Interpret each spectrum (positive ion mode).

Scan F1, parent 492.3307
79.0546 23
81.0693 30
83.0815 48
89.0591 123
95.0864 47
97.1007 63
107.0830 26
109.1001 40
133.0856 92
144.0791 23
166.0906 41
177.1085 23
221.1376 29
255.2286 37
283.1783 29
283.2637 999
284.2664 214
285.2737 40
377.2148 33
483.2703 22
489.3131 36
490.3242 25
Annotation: Small ions: 97.1007 C7H13+, 89.0591 C4H9O2+. Observed at 5.4 min.

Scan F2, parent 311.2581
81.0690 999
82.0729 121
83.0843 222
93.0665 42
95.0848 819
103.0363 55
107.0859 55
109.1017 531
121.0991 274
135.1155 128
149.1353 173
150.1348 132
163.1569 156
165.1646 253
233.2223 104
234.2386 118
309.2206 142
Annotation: Composition C19H35O3+; not identified further. A better scan would help confirm this. Estimated probability 0.97. Observed at 5.4 min.
Fragment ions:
81.0690 C6H9+
95.0848 C7H11+
107.0859 C8H11+
109.1017 C8H13+
165.1646 C12H21+

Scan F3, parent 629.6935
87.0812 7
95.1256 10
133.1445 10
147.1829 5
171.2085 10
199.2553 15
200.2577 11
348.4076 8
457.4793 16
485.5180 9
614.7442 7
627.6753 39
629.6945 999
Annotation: Small ions: 133.1445 C5H17N4+, 87.0812 C5H11O+. Observed at 6.0 min.

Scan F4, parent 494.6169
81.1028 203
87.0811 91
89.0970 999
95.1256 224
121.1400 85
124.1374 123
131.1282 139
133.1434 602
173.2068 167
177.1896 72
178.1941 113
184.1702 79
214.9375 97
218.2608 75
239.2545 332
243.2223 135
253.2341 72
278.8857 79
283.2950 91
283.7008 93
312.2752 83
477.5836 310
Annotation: Small ions: 131.1282 C5H15N4+, 89.0970 C5H13O+, 87.0811 C5H11O+. Observed at 6.0 min.

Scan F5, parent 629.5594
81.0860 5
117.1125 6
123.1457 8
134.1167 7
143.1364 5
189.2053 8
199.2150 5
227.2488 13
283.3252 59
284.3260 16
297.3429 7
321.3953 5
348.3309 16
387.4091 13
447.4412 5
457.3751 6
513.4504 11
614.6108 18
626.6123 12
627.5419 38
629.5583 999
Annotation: Small ions: 134.1167 C6H16NO2+, 117.1125 C4H13N4+. Observed at 6.0 min.

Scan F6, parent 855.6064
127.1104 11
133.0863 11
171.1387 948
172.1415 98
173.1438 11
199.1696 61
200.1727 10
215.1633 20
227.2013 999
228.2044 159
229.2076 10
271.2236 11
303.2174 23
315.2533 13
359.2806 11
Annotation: Tentatively CCCCCCCCCCCC(=O)OCCOCCOCCOCCOCCOCCOCCOCCOCCOCCOCCOCCOC(=O)CCCCCCC or a related isomer (C44H86O15, [M+H]+). Estimated probability 0.52. Observed at 6.0 min.
Fragment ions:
171.1387 C10H19O2+
199.1696 C12H23O2+
227.2013 C14H27O2+
Chance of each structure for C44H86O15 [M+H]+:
CCCCCCCCCCCC(=O)OCCOCCOCCOCCOCCOCCOCCOCCOCCOCCOCCOCCOC(=O)CCCCCCC (42%)
CCCCCCCCCCCC(=O)OCCOCCOCCOCCOCCOCCOCCOCCOCCOCCOCCOCCOC(=O)C(CC)CCCC (5%)
not listed (53%)

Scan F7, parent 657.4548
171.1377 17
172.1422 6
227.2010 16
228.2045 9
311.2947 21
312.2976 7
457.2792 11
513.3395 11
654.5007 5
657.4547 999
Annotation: Likely formula C34H66O10 ([M+Na]+, ion C34H66NaO10+). Class: Fatty Acyls. Estimated probability 0.88. Observed at 6.6 min.
Fragment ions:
171.1377 C10H19O2+
227.2010 C14H27O2+
311.2947 C20H39O2+
457.2792 C22H42NaO8+
513.3395 C26H50NaO8+
657.4547 C34H66NaO10+ (precursor)
Chance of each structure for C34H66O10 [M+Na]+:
CCCCCCCCCCCC(=O)OCCOCCOCCOCCOCCOCCOCCOC(=O)CCCCCCC (48%)
CCCCCCCCCCCC(=O)OCCOCCOCCOCCOCCOCCOCCOC(=O)C(CC)CCCC (24%)
not listed (28%)

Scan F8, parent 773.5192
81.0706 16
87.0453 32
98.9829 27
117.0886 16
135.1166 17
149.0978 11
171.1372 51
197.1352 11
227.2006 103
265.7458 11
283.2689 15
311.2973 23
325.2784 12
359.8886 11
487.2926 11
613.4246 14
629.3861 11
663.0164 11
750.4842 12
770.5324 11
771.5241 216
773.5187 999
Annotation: Tentative composition C40H78KO11+. This ion alone may not settle the call. Observed at 7.5 min.

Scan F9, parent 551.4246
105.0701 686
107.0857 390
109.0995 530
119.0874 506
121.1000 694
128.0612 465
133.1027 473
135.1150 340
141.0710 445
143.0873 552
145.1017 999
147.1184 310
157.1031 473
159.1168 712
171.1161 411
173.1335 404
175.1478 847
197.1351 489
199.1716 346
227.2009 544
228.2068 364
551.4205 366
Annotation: Tentative composition C40H55O+. Class: Prenol lipids. Estimated probability 0.86. Observed at 7.5 min.
Fragment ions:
105.0701 C8H9+
107.0857 C8H11+
121.1000 C9H13+
128.0612 C10H8+•
145.1017 C11H13+
159.1168 C12H15+
171.1161 C13H15+
173.1335 C13H17+
175.1478 C13H19+
551.4205 C40H55O+ (precursor)
Chance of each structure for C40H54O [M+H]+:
CC(C=CC1=C(C)CCCC1(C)C)=CC=CC1=CC=C(C=O)C(C)(C=CC=C(C)C=CC2=C(C)CCCC2(C)C)C1 (11%)
not listed (89%)

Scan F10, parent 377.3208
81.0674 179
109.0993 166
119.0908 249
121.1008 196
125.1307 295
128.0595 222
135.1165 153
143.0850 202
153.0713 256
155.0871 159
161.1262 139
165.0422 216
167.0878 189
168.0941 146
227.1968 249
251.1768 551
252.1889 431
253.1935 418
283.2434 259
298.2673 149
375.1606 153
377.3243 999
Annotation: Small ions: 143.0850 C11H11+, 135.1165 C10H15+, 121.1008 C9H13+. Observed at 8.2 min.

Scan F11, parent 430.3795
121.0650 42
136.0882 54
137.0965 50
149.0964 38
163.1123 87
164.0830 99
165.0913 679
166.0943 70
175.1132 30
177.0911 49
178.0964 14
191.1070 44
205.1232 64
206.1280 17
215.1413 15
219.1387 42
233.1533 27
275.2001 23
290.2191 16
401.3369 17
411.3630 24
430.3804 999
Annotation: Small ions: 163.1123 C11H15O+, 149.0964 C10H13O+, 137.0965 C9H13O+. Observed at 9.0 min.

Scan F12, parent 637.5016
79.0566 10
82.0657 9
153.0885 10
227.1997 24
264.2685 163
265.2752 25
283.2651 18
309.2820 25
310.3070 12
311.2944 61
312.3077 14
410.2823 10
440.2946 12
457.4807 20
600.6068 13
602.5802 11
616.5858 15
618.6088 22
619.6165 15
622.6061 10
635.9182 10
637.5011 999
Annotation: A weak lead: HexCer 27:0;O3, C33H65NO9, [M+NH4]+. A better scan would help confirm this. Estimated probability 0.65. Observed at 9.0 min.
Fragment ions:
82.0657 C5H8N+
227.1997 C14H27O2+
264.2685 C18H34N+
311.2944 C20H39O2+
637.5011 C33H69N2O9+ (precursor)

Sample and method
Organism or sample type: Homo sapiens
Acquired on: maXis
Material: feces (swab extract)
Extract: 90% ethanol
Method: RP C18 LC-MS/MS positive, maXis qTOF
Data set: AMG 500 antibiotics 09222016
